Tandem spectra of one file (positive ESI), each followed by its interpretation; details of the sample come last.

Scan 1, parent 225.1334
80.048:7 87.049:3 98.983:3 101.060:3[C5H9O2+] 111.044:5[C6H7O2+] 112.089:6 114.103:4[C5H12N3+] 116.015:3 122.097:32[C8H12N+] 123.097:6 126.058:4 140.116:3 147.091:6[C9H11N2+] 162.015:3 164.115:10 164.138:4 167.067:3 179.077:6 179.975:3 180.059:3 181.144:67[C9H17N4+] 182.142:6 197.088:4 206.077:7 207.989:4 208.106:3 209.154:6 225.133:100[C10H17N4O2+ precursor]
-> Ion formula probably C10H17N4O2+. The call may need more than this one scan. Observed at 42 s.

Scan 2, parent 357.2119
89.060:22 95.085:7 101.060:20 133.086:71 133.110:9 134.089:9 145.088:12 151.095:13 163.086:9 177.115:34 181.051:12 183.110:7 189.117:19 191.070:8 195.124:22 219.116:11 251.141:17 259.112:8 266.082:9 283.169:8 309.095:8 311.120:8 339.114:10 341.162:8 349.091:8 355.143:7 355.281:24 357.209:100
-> Composition C15H33O9+; not identified further. Another ion of the same compound would help confirm this. Observed at 116 s.

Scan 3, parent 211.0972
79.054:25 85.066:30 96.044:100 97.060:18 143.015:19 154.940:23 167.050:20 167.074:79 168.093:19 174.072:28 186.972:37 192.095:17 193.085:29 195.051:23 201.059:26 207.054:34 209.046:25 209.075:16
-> Neutral losses: C5H8O4 to 79.054. Small ions: 79.054 C6H7+. Formula: undetermined. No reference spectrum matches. Observed at 87 s.

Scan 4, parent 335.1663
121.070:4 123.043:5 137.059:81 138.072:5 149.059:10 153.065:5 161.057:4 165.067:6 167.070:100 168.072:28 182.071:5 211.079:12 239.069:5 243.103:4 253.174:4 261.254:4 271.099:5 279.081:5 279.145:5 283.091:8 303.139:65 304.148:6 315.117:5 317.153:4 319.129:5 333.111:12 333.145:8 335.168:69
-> Neutral losses: CH4O to 303.139. Small ions: 167.070 C9H11O3+. Formula: undetermined. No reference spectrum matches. Observed at 116 s.

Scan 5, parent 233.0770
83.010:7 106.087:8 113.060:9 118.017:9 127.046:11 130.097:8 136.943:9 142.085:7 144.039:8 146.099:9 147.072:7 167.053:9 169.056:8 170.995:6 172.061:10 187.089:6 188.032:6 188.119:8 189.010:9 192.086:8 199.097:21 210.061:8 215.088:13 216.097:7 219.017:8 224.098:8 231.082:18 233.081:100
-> Small ions: 113.060 C6H9O2+, 106.087 C4H12NO2+. Formula: undetermined. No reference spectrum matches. Observed at 33 s.

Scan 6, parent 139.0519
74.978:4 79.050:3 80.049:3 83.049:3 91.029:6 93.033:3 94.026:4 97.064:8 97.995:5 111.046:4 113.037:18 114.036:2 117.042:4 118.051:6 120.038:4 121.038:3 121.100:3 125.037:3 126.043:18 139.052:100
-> Small ions: 91.029 C5H3N2+, 83.049 C5H7O+. Formula: undetermined. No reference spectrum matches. Observed at 57 s.

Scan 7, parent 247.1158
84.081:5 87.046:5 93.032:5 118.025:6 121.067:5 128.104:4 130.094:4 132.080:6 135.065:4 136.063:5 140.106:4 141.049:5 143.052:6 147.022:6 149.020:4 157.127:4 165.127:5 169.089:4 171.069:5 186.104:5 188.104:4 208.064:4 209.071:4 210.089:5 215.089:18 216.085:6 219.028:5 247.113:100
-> Neutral losses: CH4O to 215.089. Small ions: 84.081 C5H10N+. Often a marker: 84.081 (lysine or pipecolate immonium); isomers are possible. Formula: undetermined. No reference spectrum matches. Observed at 41 s.

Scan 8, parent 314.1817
89.059:24[C4H9O2+] 103.042:13 121.081:5 133.082:9 147.066:6 151.039:6[C8H7O3+] 158.115:6 161.065:9 163.098:10[C10H13NO+•] 164.093:5 165.107:6 167.042:4 175.080:7 177.115:10 179.089:5 183.066:5 195.054:8 216.056:5 221.138:5[C10H21O5+] 224.127:5[C12H18NO3+] 227.099:5 251.149:16 261.027:6 269.158:5[C11H25O7+] 283.173:12 297.154:100[C12H25O8+] 298.157:11 312.191:5
-> Likely formula C12H24O8 ([M+NH4]+, ion C12H28NO8+). A better scan would help confirm this. Observed at 104 s.
